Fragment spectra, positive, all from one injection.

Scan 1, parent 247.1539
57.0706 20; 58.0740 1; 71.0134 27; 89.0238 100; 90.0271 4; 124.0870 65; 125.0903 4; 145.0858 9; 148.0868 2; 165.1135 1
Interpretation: Tentatively dibutyl (s)-malate, CCCCOC(=O)CC(O)C(=O)OCCCC (C12H22O5, [M+H]+). Class: Hydroxy acids and derivatives. It comes off at 269 s.
Ranked candidates for C12H22O5 [M+H]+: dibutyl (s)-malate, CCCCOC(=O)CC(O)C(=O)OCCCC: 0.67; something else: 0.33
Peak assignments: 57.0706 C4H9+; 71.0134 C3H3O2+; 89.0238 C3H5O3+; 145.0858 C7H13O3+

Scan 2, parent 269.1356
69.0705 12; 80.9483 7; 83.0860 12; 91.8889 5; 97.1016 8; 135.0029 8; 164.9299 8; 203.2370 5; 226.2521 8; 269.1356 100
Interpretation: Best ion formula, uncertain: C12H22NaO5+. This ion alone may not settle the call. It comes off at 269 s.

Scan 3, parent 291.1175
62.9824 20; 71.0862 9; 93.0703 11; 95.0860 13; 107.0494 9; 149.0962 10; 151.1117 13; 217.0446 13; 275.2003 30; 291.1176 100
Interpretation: Fragments with one fitting formula: 151.1117 C10H15O+, 149.0962 C10H13O+, 107.0494 C7H7O+, 95.0860 C7H11+, 93.0703 C7H9+. Formula: undetermined. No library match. It comes off at 269 s.

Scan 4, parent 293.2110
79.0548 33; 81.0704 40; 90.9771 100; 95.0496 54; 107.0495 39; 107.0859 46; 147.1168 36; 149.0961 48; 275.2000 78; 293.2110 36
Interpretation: Composition C18H29O3+; not identified further. It comes off at 270 s.
Peak assignments: 79.0548 C6H7+; 81.0704 C6H9+; 95.0496 C6H7O+; 107.0495 C7H7O+; 107.0859 C8H11+; 147.1168 C11H15+; 149.0961 C10H13O+; 293.2110 C18H29O3+ (precursor)

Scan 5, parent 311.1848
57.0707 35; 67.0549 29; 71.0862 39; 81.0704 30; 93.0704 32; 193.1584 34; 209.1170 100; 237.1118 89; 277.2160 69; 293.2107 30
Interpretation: Ion C17H27O5+, likely [M+H]+ of C17H26O5; structure open. It comes off at 273 s.
Peak assignments: 57.0707 C4H9+; 67.0549 C5H7+; 71.0862 C5H11+; 81.0704 C6H9+; 93.0704 C7H9+; 193.1584 C13H21O+; 209.1170 C12H17O3+; 237.1118 C13H17O4+ (loss of C4H10O)

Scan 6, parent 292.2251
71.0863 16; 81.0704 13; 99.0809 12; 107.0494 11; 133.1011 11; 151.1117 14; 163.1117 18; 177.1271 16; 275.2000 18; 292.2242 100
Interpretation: Mass differences fit NH3 to 275.2000. Fragments with one fitting formula: 163.1117 C11H15O+, 151.1117 C10H15O+, 133.1011 C10H13+, 99.0809 C6H11O+, 81.0704 C6H9+. Formula: undetermined. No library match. It comes off at 273 s.

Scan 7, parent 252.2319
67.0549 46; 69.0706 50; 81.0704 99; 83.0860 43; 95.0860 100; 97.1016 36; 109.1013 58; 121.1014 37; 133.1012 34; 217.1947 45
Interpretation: A weak lead: FA 16:2 amide, C16H29NO, [M+H]+. It comes off at 274 s.
Peak assignments: 67.0549 C5H7+; 69.0706 C5H9+; 81.0704 C6H9+; 83.0860 C6H11+; 95.0860 C7H11+; 97.1016 C7H13+; 109.1013 C8H13+; 121.1014 C9H13+; 133.1012 C10H13+; 217.1947 C16H25+ (loss of H2O + NH3)

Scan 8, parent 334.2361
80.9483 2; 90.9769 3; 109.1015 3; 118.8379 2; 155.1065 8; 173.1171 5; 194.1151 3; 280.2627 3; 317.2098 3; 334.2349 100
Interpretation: Best ion formula, uncertain: C18H33NNaO3+. A better scan would help confirm this. It comes off at 274 s.
Peak assignments: 109.1015 C8H13+; 155.1065 C9H15O2+; 173.1171 C9H17O3+; 194.1151 C9H17NNaO2+; 317.2098 C18H30NaO3+ (loss of NH3); 334.2349 C18H33NNaO3+ (precursor)

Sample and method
Organism: Homo sapiens
Instrument: Q Exactive
Study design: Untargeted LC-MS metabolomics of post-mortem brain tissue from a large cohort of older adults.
Sample metadata: material: brain tissue
Dataset: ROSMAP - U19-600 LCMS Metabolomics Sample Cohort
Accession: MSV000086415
